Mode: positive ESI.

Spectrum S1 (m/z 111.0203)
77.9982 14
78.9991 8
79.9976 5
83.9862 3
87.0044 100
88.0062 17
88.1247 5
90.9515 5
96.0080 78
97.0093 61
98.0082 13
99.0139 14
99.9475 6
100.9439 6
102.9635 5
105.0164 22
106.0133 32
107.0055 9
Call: Low-mass fragments fit 96.0080 C4H2NO2+. Eluted at 11.5 min.

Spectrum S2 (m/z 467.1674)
76.9235 5
84.0775 7
122.0618 6
139.8888 6
158.0987 7
170.0498 9
178.1465 5
180.8656 6
191.0053 6
194.1168 6
206.9519 7
213.9444 6
222.1449 6
229.0441 7
229.1923 5
230.1590 6
231.1086 8
244.2488 5
245.0780 100
246.0833 11
248.0636 7
249.1482 8 C15H21O3+
250.1613 10
262.1376 7
268.0587 6
270.0715 7
286.1045 6
291.0160 5
296.0132 6
332.9767 6
350.6743 10
357.1904 7
407.0873 7
423.2152 9
447.1362 6
465.2730 6
Call: Tentative composition C24H28NaO8+. Eluted at 3.6 min.

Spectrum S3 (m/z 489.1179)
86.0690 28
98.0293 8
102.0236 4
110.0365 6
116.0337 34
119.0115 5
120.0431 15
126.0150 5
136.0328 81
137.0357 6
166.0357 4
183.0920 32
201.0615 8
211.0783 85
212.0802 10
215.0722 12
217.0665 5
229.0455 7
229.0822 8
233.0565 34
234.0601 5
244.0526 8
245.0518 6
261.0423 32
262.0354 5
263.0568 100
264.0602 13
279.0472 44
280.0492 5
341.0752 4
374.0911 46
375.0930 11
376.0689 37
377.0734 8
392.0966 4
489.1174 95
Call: Ranked ion formulas (unconfirmed): C19H25N2O11S+ (score 0.16, explains 92%). Low-mass fragments fit 116.0337 C4H6NO3+. Eluted at 2.5 min.

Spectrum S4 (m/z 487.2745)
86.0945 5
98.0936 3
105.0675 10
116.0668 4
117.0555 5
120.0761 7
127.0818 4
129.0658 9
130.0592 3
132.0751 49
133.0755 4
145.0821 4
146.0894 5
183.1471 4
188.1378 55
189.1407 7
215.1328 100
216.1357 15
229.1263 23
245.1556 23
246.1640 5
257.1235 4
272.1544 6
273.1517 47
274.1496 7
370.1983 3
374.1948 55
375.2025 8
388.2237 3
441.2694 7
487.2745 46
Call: Ranked ion formulas (unconfirmed): C26H39N4O3S+ (score 0.38, explains 94%). Low-mass fragments fit 86.0945 C5H12N+. Eluted at 2.9 min.

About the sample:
Species named by the depositors: Escherichia coli
Acquired on: maXis 4G
Preparation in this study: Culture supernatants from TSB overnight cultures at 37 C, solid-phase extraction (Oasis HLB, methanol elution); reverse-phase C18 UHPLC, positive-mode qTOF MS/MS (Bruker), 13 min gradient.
Medium: tryptic soy broth
Material: culture supernatant
Extract: solid-phase extraction, methanol eluate
Dataset: AMG Bloom Attack
Tags: bacteria, cultures, bloom
